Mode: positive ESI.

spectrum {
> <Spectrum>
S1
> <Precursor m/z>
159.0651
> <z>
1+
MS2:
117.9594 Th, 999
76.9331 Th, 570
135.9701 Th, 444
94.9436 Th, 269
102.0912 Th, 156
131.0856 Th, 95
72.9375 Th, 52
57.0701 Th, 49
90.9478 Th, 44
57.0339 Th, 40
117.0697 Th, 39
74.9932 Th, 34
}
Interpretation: Likely inorganic or metal-containing ion. Estimated probability 0.80. Eluted at 397 s.

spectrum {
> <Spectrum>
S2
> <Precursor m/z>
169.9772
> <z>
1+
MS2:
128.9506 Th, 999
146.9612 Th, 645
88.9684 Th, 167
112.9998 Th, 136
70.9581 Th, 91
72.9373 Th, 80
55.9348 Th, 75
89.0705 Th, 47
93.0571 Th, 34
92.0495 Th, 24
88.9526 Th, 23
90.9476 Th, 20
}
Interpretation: Likely inorganic or metal-containing ion. Estimated probability 0.80. Eluted at 397 s.

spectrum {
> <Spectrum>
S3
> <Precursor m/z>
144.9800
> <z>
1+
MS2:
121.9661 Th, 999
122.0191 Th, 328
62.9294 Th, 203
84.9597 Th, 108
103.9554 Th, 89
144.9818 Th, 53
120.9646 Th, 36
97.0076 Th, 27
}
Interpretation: Likely inorganic or metal-containing ion. Estimated probability 0.80. Eluted at 398 s.

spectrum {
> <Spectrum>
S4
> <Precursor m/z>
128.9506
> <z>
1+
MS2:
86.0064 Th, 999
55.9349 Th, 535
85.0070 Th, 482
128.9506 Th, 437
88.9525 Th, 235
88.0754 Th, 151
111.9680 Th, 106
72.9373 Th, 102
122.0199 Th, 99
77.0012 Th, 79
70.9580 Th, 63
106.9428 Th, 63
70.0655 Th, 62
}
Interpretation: Likely inorganic or metal-containing ion. Estimated probability 0.80. Eluted at 398 s.

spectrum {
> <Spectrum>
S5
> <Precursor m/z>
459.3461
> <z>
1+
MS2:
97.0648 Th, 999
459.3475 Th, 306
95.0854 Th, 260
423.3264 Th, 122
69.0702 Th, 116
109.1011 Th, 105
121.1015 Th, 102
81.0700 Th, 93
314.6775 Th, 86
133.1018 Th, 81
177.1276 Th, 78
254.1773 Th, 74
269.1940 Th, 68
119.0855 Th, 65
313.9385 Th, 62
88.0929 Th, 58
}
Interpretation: Ion C29H47O4+, likely [M+H]+ of C29H46O4; structure open. Class: Steroids and steroid derivatives. Estimated probability 0.73. Eluted at 399 s.
Ranked candidates for C29H46O4 [M+H]+: C=CC(CCC(C)C1CCC2C3CC(O)C4=CC(=O)CCC4(C)C3CCC12C)(OO)C(C)C, p=0.13; other, p=0.87
Peak assignments: m/z 69.0702 C5H9+; m/z 81.0700 C6H9+; m/z 95.0854 C7H11+; m/z 97.0648 C6H9O+; m/z 109.1011 C8H13+; m/z 119.0855 C9H11+; m/z 121.1015 C9H13+; m/z 133.1018 C10H13+; m/z 177.1276 C12H17O+; m/z 423.3264 C29H43O2+ loss of 2 H2O; m/z 459.3475 C29H47O4+ precursor

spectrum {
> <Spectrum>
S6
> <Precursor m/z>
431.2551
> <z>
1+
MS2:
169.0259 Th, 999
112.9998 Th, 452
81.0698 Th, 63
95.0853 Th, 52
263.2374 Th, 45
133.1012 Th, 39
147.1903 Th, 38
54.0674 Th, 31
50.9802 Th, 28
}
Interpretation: Formula candidates: C22H40O6P+, score 0.61; C27H36NaO3+, score 0.11; C24H40KO4+, score 0.10. Top candidate: [M+H]+ of C22H39O6P. If C22H40O6P+: fragments: 263.2374 C18H31O+, 169.0259 C4H10O5P+, 112.9998 CH6O4P+, 95.0853 C7H11+, 81.0698 C6H9+. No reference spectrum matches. Eluted at 399 s.

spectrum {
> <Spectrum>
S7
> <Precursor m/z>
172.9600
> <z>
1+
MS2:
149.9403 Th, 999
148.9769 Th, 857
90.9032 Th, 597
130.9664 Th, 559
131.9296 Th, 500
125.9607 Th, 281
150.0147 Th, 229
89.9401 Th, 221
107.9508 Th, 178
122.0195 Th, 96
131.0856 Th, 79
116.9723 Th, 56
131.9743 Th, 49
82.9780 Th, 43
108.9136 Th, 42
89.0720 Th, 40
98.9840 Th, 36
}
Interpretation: Likely inorganic or metal-containing ion. Estimated probability 0.80. Eluted at 400 s.

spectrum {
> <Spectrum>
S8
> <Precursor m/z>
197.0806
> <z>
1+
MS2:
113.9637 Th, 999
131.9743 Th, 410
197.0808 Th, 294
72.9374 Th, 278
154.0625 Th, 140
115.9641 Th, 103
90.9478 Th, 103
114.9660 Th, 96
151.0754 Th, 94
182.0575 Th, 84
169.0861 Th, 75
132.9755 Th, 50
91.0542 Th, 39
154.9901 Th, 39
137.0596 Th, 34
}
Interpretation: Ion C10H13O4+, likely [M+H]+ of C10H12O4; structure open. Some main peaks are unassigned, so the spectrum may be mixed. Eluted at 401 s.

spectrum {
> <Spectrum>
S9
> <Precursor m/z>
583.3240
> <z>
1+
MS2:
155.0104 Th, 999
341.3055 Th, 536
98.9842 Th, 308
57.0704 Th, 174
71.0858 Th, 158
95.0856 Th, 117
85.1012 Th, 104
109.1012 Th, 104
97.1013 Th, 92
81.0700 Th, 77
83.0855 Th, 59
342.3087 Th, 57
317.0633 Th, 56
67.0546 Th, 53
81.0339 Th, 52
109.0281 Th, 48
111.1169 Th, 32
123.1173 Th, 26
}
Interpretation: Probably LPI 18:0, C27H53O12P, as [M+H-H2O]+. Estimated probability 0.84. Eluted at 401 s.
Peak assignments: m/z 57.0704 C4H9+; m/z 67.0546 C5H7+; m/z 71.0858 C5H11+; m/z 81.0339 C5H5O+; m/z 81.0700 C6H9+; m/z 83.0855 C6H11+; m/z 85.1012 C6H13+; m/z 95.0856 C7H11+; m/z 97.1013 C7H13+; m/z 98.9842 H4O4P+; m/z 109.0281 C6H5O2+; m/z 109.1012 C8H13+; m/z 155.0104 C3H8O5P+; m/z 317.0633 C9H18O10P+; m/z 341.3055 C21H41O3+

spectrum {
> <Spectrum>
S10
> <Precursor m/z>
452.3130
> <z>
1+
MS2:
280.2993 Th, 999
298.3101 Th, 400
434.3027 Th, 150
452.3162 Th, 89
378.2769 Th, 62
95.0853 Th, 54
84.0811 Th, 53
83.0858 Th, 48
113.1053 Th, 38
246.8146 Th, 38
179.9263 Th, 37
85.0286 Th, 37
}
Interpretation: A weak lead: LPE O-17:1, C22H46NO6P, [M+H]+. Estimated probability 0.63. Eluted at 402 s.
Peak assignments: m/z 83.0858 C6H11+; m/z 84.0811 C5H10N+; m/z 95.0853 C7H11+; m/z 280.2993 C19H38N+; m/z 298.3101 C19H40NO+; m/z 378.2769 C19H41NO4P+ loss of C3H6O2; m/z 434.3027 C22H45NO5P+ loss of H2O; m/z 452.3162 C22H47NO6P+ precursor

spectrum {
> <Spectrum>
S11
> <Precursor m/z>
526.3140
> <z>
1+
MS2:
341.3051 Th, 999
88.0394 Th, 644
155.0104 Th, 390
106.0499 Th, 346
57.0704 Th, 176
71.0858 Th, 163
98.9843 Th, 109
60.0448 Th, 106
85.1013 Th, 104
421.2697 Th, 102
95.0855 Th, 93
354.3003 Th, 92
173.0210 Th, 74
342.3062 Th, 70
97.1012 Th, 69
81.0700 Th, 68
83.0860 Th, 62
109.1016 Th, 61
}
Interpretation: A weak lead: LPS 18:0, C24H48NO9P, [M+H]+. Estimated probability 0.70. Eluted at 403 s.
Peak assignments: m/z 57.0704 C4H9+; m/z 60.0448 C2H6NO+; m/z 71.0858 C5H11+; m/z 81.0700 C6H9+; m/z 83.0860 C6H11+; m/z 85.1013 C6H13+; m/z 88.0394 C3H6NO2+; m/z 95.0855 C7H11+; m/z 97.1012 C7H13+; m/z 98.9843 H4O4P+; m/z 106.0499 C3H8NO3+; m/z 109.1016 C8H13+; m/z 155.0104 C3H8O5P+; m/z 173.0210 C3H10O6P+; m/z 341.3051 C21H41O3+; m/z 354.3003 C21H40NO3+; m/z 421.2697 C21H42O6P+

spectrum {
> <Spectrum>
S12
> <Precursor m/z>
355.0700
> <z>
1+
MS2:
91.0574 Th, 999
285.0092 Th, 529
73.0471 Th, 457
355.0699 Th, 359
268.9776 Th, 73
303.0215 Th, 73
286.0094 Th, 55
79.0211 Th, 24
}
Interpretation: Likely siloxane background ion. Estimated probability 0.95. Eluted at 406 s.

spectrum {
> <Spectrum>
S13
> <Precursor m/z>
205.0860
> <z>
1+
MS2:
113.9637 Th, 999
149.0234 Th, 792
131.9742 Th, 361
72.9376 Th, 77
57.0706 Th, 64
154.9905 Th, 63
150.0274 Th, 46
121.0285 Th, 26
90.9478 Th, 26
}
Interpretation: The ion is C12H13O3+. Some main peaks are unassigned, so the spectrum may be mixed. Eluted at 407 s.

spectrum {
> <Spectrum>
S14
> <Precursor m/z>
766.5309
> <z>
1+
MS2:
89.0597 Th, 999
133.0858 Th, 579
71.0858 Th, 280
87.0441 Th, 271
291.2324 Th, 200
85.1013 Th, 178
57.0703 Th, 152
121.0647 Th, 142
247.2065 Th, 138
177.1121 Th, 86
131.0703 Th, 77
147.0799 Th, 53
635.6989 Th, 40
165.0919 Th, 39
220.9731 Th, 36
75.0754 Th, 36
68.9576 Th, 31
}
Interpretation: Tentatively CCCCCCCCCc1ccc(OCCOCCOCCOCCOCCOCCOCCOCCOCCOCCOCCOCCO)cc1 or a related isomer (C39H72O13, [M+NH4]+). Estimated probability 0.53. Eluted at 407 s.
Ranked candidates for C39H72O13 [M+NH4]+: CCCCCCCCCc1ccc(OCCOCCOCCOCCOCCOCCOCCOCCOCCOCCOCCOCCO)cc1, p=0.34; CCCCCCC(C)(C)c1ccc(OCCOCCOCCOCCOCCOCCOCCOCCOCCOCCOCCOCCO)cc1, p=0.10; CCC(C)CCC(CC)c1ccc(OCCOCCOCCOCCOCCOCCOCCOCCOCCOCCOCCOCCO)cc1, p=0.06; CCCCC(CCCC)c1ccc(OCCOCCOCCOCCOCCOCCOCCOCCOCCOCCOCCOCCO)cc1, p=0.03; other, p=0.47
Peak assignments: m/z 57.0703 C4H9+; m/z 71.0858 C5H11+; m/z 85.1013 C6H13+; m/z 87.0441 C4H7O2+; m/z 89.0597 C4H9O2+; m/z 121.0647 C8H9O+; m/z 131.0703 C6H11O3+; m/z 133.0858 C6H13O3+; m/z 147.0799 C10H11O+; m/z 177.1121 C8H17O4+; m/z 247.2065 C17H27O+; m/z 291.2324 C19H31O2+

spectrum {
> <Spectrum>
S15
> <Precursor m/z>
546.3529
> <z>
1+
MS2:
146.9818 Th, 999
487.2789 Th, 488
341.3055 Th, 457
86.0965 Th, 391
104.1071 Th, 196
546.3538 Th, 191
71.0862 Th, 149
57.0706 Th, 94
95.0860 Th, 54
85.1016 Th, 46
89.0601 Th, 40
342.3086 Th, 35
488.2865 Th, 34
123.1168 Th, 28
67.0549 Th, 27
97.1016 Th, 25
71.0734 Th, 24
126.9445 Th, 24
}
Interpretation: Ion C26H54NNaO7P+, likely [M+Na]+ of C26H54NO7P; structure open. Class: Glycerophospholipids. Estimated probability 1.00. Eluted at 408 s.
Peak assignments: m/z 57.0706 C4H9+; m/z 71.0862 C5H11+; m/z 85.1016 C6H13+; m/z 86.0965 C5H12N+; m/z 95.0860 C7H11+; m/z 104.1071 C5H14NO+; m/z 146.9818 C2H5NaO4P+; m/z 341.3055 C21H41O3+; m/z 487.2789 C23H45NaO7P+ loss of C3H9N; m/z 546.3538 C26H54NNaO7P+ precursor

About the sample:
Sample origin: Mus musculus
Mass spectrometer: Q Exactive
Sleep: ad libitum
Strain: C57BL/6N
Material: stool
Method: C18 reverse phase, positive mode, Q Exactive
Latitude and longitude as deposited: 42.06 N, 87.67 W
Time: necropsy
Extract: methanol-water (1:1)
Treatment: MV
Data set: ONR Primary - Stool
Accession: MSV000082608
